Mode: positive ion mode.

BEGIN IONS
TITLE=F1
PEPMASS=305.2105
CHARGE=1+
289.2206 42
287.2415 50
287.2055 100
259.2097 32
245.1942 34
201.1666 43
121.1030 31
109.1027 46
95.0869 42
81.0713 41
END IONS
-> No confident formula. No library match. Eluted at 6.0 min.

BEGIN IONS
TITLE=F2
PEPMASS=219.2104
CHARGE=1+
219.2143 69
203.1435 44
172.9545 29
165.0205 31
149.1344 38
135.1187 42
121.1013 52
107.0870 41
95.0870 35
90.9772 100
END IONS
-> Tentative composition C16H27+. This scan alone may not settle the call. Eluted at 6.1 min.

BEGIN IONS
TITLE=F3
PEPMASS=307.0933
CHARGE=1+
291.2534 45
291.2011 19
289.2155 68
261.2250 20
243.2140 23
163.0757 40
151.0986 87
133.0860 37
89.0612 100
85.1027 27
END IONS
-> No confident formula. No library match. Eluted at 6.1 min.

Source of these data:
Source: Homo sapiens
Mass spectrometer: Q Exactive
Study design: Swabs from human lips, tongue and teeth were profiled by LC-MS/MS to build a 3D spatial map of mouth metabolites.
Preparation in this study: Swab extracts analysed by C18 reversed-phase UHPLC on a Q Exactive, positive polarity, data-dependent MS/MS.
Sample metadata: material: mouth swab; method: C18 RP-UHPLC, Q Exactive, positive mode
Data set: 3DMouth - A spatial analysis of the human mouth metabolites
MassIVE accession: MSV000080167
